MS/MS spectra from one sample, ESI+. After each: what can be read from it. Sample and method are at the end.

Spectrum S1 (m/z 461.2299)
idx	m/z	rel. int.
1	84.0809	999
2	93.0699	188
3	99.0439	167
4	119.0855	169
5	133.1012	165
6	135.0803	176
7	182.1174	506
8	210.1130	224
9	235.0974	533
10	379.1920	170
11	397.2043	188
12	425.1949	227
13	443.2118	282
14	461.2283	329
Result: Tentatively O=CCCCC(=O)NC1(C(=O)NCc2ccc(-c3ccccc3-c3nn[nH]n3)cc2)CCCC1 or a related isomer (C25H28N6O3, [M+H]+). It comes off at 410 s.
Fragment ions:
- 84.0809: C5H10N+
- 93.0699: C7H9+
- 99.0439: C5H7O2+
- 119.0855: C9H11+
- 133.1012: C10H13+
- 135.0803: C9H11O+
- 182.1174: C10H16NO2+
- 210.1130: C11H16NO3+
- 235.0974: C14H11N4+
- 461.2283: C25H29N6O3+ (precursor)

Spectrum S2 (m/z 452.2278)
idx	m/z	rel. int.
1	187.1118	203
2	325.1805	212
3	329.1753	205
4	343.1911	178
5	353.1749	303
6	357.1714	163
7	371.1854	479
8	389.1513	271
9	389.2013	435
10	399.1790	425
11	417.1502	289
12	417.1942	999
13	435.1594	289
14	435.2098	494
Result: Likely formula C23H30O8 ([M+NH4]+, ion C23H34NO8+). It comes off at 413 s.
Fragment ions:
- 187.1118: C13H15O+
- 325.1805: C21H25O3+ (loss of C2H9NO5)
- 329.1753: C20H25O4+ (loss of C3H9NO4)
- 343.1911: C21H27O4+ (loss of C2H7NO4)
- 353.1749: C22H25O4+ (loss of CH9NO4)
- 371.1854: C22H27O5+ (loss of CH7NO3)
- 399.1790: C23H27O6+ (loss of 2 H2O + NH3)

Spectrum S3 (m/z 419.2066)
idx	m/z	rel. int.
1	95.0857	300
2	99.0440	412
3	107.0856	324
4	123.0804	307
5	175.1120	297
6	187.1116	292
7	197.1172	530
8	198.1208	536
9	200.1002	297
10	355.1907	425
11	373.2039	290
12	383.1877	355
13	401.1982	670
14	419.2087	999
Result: Ion formula probably C23H31O7+. It comes off at 413 s.
Fragment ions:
- 95.0857: C7H11+
- 99.0440: C5H7O2+
- 107.0856: C8H11+
- 175.1120: C12H15O+
- 187.1116: C13H15O+
- 197.1172: C11H17O3+
- 355.1907: C22H27O4+ (loss of CH2O2 + H2O)
- 419.2087: C23H31O7+ (precursor)

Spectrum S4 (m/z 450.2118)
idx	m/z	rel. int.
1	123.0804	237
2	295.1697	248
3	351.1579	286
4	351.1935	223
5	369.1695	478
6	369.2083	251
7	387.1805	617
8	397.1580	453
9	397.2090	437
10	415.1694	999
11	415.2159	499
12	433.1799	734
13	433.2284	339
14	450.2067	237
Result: Ion formula probably C23H32NO8+. It comes off at 414 s.
Fragment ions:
- 295.1697: C20H23O2+ (loss of C3H9NO6)
- 351.1579: C22H23O4+ (loss of CH9NO4)
- 369.1695: C22H25O5+ (loss of CH7NO3)
- 387.1805: C22H27O6+ (loss of CH5NO2)
- 397.2090: C20H31NO7+•

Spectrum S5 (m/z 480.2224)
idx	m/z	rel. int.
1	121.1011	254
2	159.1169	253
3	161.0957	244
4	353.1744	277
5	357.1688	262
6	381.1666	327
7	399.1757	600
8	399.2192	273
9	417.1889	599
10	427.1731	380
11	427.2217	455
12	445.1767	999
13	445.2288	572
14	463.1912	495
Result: Ion formula C24H34NO9+; adduct and structure open. It comes off at 415 s.
Fragment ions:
- 159.1169: C12H15+
- 161.0957: C11H13O+
- 353.1744: C22H25O4+ (loss of C2H9NO5)
- 357.1688: C21H25O5+ (loss of C3H9NO4)
- 427.2217: C21H33NO8+•

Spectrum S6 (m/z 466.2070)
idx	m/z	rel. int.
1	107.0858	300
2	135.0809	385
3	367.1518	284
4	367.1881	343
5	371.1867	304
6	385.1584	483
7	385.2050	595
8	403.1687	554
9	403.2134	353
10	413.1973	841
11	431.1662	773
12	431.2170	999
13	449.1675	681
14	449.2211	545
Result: Ion formula C23H32NO9+; adduct and structure open. This scan alone may not settle the call. It comes off at 417 s.

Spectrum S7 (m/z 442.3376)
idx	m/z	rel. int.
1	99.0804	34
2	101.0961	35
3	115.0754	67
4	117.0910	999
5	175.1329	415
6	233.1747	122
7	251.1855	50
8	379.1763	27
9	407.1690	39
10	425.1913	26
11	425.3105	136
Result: Likely PPG (7), CC(O)COC(C)COC(C)COC(C)COC(C)COC(C)COC(C)CO (C21H44O8, [M+NH4]+). Class: Organooxygen compounds. It comes off at 420 s.
Fragment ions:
- 115.0754: C6H11O2+
- 117.0910: C6H13O2+
- 175.1329: C9H19O3+
- 233.1747: C12H25O4+
- 251.1855: C12H27O5+ (loss of C9H21NO3)
- 425.3105: C21H45O8+ (loss of NH3)
Structure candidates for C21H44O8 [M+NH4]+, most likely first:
- PPG (7), CC(O)COC(C)COC(C)COC(C)COC(C)COC(C)COC(C)CO (75%)
- CC(O)COCC(C)OCC(C)OCC(C)OCC(C)OCC(C)OCC(C)O (4%)
- something else (21%)

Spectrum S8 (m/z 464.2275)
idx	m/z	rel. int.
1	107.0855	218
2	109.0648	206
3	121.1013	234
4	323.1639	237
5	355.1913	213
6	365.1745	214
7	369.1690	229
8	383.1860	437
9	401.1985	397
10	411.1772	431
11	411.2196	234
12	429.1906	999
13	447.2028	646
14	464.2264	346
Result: Likely formula C24H30O8 ([M+NH4]+, ion C24H34NO8+). It comes off at 421 s.
Fragment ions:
- 107.0855: C8H11+
- 109.0648: C7H9O+
- 323.1639: C21H23O3+ (loss of C3H11NO5)
- 355.1913: C22H27O4+ (loss of C2H7NO4)
- 365.1745: C23H25O4+ (loss of CH9NO4)
- 369.1690: C22H25O5+ (loss of C2H9NO3)
- 383.1860: C23H27O5+ (loss of CH7NO3)
- 429.1906: C24H29O7+ (loss of H2O + NH3)
- 447.2028: C24H31O8+ (loss of NH3)
- 464.2264: C24H34NO8+ (precursor)

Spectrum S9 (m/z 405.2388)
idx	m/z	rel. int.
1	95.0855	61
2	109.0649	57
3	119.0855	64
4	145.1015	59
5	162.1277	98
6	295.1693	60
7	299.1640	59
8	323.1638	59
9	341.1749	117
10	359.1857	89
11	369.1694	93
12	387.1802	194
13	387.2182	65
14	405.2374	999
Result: By mass alone: 162.1277 C11H16N+, 145.1015 C11H13+, 119.0855 C9H11+, 109.0649 C7H9O+, 95.0855 C7H11+. It comes off at 421 s.

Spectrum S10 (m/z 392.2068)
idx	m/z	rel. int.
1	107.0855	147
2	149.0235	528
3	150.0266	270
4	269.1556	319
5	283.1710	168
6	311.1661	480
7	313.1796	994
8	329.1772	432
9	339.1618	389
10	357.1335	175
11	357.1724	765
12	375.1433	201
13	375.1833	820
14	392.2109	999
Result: By mass alone: 107.0855 C8H11+. It comes off at 423 s.

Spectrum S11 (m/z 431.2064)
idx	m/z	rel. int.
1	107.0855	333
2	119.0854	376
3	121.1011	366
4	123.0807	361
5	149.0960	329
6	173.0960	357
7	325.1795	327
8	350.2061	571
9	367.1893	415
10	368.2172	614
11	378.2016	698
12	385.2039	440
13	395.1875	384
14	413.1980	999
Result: Losses from the precursor: CH2O2 + H2O to 367.1893. By mass alone: 149.0960 C10H13O+, 119.0854 C9H11+, 107.0855 C8H11+. It comes off at 424 s.

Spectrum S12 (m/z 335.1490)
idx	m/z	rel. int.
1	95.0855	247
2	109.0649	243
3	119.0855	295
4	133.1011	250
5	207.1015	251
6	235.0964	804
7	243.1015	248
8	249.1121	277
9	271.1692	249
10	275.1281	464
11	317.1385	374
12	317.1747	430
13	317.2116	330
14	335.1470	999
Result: Ion formula probably C18H23O6+. It comes off at 424 s.
Fragment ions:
- 95.0855: C7H11+
- 109.0649: C7H9O+
- 119.0855: C9H11+
- 133.1011: C10H13+
- 207.1015: C12H15O3+ (loss of C6H8O3)
- 235.0964: C13H15O4+ (loss of C5H8O2)
- 243.1015: C15H15O3+ (loss of C3H8O3)
- 249.1121: C14H17O4+ (loss of C4H6O2)
- 275.1281: C16H19O4+ (loss of C2H4O2)
- 317.1385: C18H21O5+ (loss of H2O)
- 335.1470: C18H23O6+ (precursor)

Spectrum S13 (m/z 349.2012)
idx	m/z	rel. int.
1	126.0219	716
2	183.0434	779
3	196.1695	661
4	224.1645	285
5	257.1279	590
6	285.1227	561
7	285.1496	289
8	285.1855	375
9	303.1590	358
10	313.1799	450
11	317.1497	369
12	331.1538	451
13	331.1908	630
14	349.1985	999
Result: Losses from the precursor: H2O to 331.1908, 2 H2O to 313.1799, C2H6O to 303.1590, CH2O2 + H2O to 285.1855. It comes off at 425 s.

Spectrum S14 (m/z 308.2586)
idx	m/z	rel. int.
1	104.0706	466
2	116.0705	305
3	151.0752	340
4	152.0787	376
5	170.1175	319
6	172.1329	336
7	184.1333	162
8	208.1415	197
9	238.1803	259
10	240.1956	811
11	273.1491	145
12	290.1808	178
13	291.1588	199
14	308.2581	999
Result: Ion formula probably C19H34NO2+. It comes off at 427 s.
Fragment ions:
- 104.0706: C4H10NO2+
- 116.0705: C5H10NO2+ (loss of C14H24)
- 151.0752: C9H11O2+ (loss of C10H23N)
- 170.1175: C9H16NO2+ (loss of C10H18)
- 172.1329: C9H18NO2+ (loss of C10H16)
- 184.1333: C10H18NO2+ (loss of C9H16)
- 238.1803: C14H24NO2+ (loss of C5H10)
- 240.1956: C14H26NO2+ (loss of C5H8)
- 308.2581: C19H34NO2+ (precursor)

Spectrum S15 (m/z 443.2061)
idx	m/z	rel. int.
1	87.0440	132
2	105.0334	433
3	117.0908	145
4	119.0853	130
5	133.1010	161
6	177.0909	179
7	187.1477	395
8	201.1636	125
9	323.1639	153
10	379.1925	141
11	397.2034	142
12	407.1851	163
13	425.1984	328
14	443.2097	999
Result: Losses from the precursor: 2 H2O to 407.1851. By mass alone: 133.1010 C10H13+, 119.0853 C9H11+, 117.0908 C6H13O2+, 87.0440 C4H7O2+. It comes off at 430 s.

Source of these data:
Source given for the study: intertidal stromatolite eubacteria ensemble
Acquired on: Q Exactive
Site: S4
Material: pool water (dissolved organic matter)
Setting: stromatolite barrage pool
Method: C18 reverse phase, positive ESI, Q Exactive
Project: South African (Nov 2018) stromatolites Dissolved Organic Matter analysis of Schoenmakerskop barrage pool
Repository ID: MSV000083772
